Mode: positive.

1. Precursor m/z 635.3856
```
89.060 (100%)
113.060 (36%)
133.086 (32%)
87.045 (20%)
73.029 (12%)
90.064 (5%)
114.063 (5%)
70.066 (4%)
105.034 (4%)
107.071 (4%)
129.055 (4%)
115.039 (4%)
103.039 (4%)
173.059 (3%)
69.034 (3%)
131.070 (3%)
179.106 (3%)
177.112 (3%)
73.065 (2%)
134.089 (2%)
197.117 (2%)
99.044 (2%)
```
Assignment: Low-mass fragments fit 113.060 C6H9O2+, 89.060 C4H9O2+, 87.045 C4H7O2+, 73.029 C3H5O2+. Retention time: 4.8 min.

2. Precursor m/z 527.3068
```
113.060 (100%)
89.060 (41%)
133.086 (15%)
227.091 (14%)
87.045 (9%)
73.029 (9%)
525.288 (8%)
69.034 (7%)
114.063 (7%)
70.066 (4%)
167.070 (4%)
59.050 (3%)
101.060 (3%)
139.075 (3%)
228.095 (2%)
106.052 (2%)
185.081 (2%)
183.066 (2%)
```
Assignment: Low-mass fragments fit 113.060 C6H9O2+, 89.060 C4H9O2+, 87.045 C4H7O2+, 73.029 C3H5O2+, 69.034 C4H5O+. Retention time: 4.8 min.

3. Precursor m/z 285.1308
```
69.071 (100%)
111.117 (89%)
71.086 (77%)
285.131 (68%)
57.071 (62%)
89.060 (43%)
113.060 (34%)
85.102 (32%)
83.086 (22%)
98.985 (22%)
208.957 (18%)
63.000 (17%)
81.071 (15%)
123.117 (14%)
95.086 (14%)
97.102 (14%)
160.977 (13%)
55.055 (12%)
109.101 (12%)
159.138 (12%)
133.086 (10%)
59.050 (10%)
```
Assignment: Low-mass fragments fit 123.117 C9H15+, 113.060 C6H9O2+, 111.117 C8H15+, 109.101 C8H13+, 97.102 C7H13+, 95.086 C7H11+, 89.060 C4H9O2+, 85.102 C6H13+, 83.086 C6H11+, 81.071 C6H9+, 71.086 C5H11+, 69.071 C5H9+, 59.050 C3H7O+. Retention time: 4.8 min.

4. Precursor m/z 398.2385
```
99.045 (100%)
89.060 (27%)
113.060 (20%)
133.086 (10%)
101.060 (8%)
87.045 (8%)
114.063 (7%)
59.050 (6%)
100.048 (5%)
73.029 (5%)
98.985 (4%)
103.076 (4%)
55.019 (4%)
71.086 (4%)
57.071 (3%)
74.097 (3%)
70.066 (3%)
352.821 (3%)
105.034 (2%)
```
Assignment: Low-mass fragments fit 113.060 C6H9O2+, 101.060 C5H9O2+, 99.045 C5H7O2+, 89.060 C4H9O2+, 87.045 C4H7O2+, 59.050 C3H7O+. Retention time: 4.8 min.

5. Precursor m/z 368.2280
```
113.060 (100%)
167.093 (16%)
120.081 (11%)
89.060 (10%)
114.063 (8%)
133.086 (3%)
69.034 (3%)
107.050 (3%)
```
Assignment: Low-mass fragments fit 120.081 C8H10N+, 113.060 C6H9O2+, 89.060 C4H9O2+. Retention time: 4.8 min.

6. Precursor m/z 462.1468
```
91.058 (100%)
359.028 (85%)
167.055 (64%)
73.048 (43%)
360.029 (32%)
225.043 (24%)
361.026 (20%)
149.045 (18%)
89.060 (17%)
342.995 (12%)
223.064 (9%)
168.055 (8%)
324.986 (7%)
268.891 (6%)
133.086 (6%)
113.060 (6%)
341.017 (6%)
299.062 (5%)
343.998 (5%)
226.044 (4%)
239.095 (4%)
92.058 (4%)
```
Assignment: Reads as siloxane background ion. Retention time: 4.8 min.

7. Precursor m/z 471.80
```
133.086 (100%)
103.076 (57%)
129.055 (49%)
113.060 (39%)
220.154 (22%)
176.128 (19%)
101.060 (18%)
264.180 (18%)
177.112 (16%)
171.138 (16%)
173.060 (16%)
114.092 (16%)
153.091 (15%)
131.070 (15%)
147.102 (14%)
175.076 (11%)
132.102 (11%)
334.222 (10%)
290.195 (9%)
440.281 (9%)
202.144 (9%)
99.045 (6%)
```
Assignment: Low-mass fragments fit 132.102 C6H14NO2+, 131.070 C6H11O3+, 129.055 C6H9O3+, 114.092 C6H12NO+, 113.060 C6H9O2+, 103.076 C5H11O2+, 101.060 C5H9O2+, 99.045 C5H7O2+. Retention time: 4.8 min.

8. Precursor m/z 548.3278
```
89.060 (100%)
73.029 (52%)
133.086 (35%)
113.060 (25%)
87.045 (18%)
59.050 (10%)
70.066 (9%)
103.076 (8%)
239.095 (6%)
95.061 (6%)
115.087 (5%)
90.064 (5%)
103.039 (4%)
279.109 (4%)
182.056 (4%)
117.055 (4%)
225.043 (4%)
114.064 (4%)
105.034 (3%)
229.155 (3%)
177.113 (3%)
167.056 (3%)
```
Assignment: Low-mass fragments fit 113.060 C6H9O2+, 103.076 C5H11O2+, 95.061 C5H7N2+, 89.060 C4H9O2+, 87.045 C4H7O2+, 73.029 C3H5O2+, 70.066 C4H8N+, 59.050 C3H7O+. Retention time: 4.8 min.

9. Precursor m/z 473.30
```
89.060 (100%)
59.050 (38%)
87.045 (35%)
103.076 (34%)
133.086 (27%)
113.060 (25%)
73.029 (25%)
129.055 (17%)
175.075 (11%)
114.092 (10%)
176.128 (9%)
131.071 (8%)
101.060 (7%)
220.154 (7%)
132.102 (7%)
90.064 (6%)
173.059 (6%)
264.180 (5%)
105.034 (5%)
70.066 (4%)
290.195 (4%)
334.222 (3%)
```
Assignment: Low-mass fragments fit 132.102 C6H14NO2+, 131.071 C6H11O3+, 129.055 C6H9O3+, 114.092 C6H12NO+, 113.060 C6H9O2+, 103.076 C5H11O2+, 101.060 C5H9O2+, 89.060 C4H9O2+, 87.045 C4H7O2+, 73.029 C3H5O2+, 59.050 C3H7O+. Retention time: 4.8 min.

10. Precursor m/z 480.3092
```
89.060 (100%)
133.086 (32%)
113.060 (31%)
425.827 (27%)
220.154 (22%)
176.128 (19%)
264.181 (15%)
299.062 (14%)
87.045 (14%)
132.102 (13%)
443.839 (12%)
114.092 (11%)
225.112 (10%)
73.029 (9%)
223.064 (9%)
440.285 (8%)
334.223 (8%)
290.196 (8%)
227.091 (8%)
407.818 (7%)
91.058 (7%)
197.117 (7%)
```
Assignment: Low-mass fragments fit 132.102 C6H14NO2+, 114.092 C6H12NO+, 113.060 C6H9O2+, 89.060 C4H9O2+, 87.045 C4H7O2+, 73.029 C3H5O2+. Retention time: 4.8 min.

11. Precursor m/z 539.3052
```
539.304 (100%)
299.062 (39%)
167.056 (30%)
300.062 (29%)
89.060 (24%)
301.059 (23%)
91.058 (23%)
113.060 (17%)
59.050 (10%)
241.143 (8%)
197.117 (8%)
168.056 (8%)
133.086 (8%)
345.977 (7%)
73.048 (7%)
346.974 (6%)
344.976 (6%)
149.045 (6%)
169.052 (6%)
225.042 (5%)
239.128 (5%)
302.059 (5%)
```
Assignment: Low-mass fragments fit 169.052 C9H5N4+, 113.060 C6H9O2+, 89.060 C4H9O2+, 59.050 C3H7O+. Retention time: 4.8 min.

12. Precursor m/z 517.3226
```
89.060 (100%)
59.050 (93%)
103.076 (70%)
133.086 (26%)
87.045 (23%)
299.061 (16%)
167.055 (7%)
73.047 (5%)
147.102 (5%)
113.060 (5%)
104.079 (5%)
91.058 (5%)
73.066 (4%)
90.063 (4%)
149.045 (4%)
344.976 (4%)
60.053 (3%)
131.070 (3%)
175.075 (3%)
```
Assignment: Low-mass fragments fit 103.076 C5H11O2+, 89.060 C4H9O2+, 87.045 C4H7O2+, 59.050 C3H7O+. Retention time: 4.9 min.

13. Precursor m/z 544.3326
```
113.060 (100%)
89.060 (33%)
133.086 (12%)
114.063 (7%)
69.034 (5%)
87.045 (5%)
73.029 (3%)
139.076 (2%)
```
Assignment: Low-mass fragments fit 113.060 C6H9O2+, 89.060 C4H9O2+, 69.034 C4H5O+. Retention time: 4.9 min.

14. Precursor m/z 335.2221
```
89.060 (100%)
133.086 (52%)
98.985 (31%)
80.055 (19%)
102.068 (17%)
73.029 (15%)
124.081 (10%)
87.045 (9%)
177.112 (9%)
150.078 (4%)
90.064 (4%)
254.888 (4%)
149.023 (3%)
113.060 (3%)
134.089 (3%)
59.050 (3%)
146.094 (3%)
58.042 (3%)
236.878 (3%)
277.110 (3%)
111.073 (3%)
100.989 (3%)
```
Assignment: Low-mass fragments fit 89.060 C4H9O2+, 87.045 C4H7O2+, 73.029 C3H5O2+. Retention time: 4.9 min.

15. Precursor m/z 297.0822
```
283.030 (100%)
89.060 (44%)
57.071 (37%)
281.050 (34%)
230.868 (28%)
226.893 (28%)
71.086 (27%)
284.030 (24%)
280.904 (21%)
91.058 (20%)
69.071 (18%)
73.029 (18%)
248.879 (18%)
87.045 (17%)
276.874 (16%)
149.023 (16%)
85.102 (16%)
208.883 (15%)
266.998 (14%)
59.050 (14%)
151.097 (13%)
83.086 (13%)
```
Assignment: Low-mass fragments fit 89.060 C4H9O2+, 87.045 C4H7O2+, 85.102 C6H13+, 83.086 C6H11+, 73.029 C3H5O2+, 71.086 C5H11+, 69.071 C5H9+, 59.050 C3H7O+. Retention time: 4.9 min.

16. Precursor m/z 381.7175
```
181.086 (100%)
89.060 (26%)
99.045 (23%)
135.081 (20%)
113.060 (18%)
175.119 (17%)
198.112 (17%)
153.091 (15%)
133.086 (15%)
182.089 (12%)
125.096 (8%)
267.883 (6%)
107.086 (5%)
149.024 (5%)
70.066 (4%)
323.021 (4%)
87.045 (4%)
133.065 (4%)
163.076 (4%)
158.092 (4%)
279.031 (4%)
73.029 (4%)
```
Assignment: Low-mass fragments fit 125.096 C8H13O+, 113.060 C6H9O2+, 107.086 C8H11+, 99.045 C5H7O2+, 89.060 C4H9O2+. Retention time: 4.9 min.

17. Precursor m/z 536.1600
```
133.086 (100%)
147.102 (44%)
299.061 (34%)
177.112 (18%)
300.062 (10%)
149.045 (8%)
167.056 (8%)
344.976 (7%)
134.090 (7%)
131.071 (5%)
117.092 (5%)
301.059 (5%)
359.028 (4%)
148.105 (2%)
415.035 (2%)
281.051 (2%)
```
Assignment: Reads as siloxane background ion. Retention time: 4.9 min.

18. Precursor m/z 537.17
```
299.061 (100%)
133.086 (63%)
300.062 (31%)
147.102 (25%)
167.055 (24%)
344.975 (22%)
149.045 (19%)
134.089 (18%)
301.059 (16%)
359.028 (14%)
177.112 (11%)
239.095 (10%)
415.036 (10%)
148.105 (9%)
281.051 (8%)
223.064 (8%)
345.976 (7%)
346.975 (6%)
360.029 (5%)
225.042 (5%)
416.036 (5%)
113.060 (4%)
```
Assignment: Reads as siloxane background ion. Retention time: 4.9 min.

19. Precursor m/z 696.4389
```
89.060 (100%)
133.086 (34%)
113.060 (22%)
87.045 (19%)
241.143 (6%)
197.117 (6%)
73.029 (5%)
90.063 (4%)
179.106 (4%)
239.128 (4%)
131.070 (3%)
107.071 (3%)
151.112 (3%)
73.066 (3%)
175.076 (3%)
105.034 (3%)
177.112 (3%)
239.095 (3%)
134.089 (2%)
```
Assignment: Low-mass fragments fit 113.060 C6H9O2+, 89.060 C4H9O2+, 87.045 C4H7O2+, 73.029 C3H5O2+. Retention time: 4.9 min.

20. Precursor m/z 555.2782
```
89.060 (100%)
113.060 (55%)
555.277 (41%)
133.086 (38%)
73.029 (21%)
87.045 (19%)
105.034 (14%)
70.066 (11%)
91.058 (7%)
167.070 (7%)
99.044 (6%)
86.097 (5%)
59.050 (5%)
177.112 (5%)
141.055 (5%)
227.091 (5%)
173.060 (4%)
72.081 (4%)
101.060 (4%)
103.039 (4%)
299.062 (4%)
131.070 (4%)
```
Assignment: Low-mass fragments fit 113.060 C6H9O2+, 99.044 C5H7O2+, 89.060 C4H9O2+, 87.045 C4H7O2+, 86.097 C5H12N+, 73.029 C3H5O2+, 70.066 C4H8N+, 59.050 C3H7O+. Retention time: 4.9 min.

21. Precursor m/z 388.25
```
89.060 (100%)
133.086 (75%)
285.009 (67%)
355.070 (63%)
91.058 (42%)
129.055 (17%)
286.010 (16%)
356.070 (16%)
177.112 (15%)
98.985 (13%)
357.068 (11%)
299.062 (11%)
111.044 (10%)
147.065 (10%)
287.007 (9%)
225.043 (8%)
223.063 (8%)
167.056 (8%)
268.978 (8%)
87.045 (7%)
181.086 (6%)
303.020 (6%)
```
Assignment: Likely magnesium adduct ion: MgC14H37N4O5Na+. Retention time: 4.9 min.

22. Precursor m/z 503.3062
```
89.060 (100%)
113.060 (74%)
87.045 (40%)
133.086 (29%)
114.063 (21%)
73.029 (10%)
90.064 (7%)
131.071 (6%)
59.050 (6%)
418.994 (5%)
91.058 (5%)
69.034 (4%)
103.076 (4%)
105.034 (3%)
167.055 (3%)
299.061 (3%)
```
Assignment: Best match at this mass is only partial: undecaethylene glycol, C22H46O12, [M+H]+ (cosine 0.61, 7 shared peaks). Low-mass fragments fit 131.071 C6H11O3+, 113.060 C6H9O2+, 89.060 C4H9O2+, 87.045 C4H7O2+, 73.029 C3H5O2+. Retention time: 4.9 min.

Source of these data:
Species: Theonella swinhoei
MS platform: Q Exactive
This injection: strain: yellow chemotype; material: whole sponge
Project: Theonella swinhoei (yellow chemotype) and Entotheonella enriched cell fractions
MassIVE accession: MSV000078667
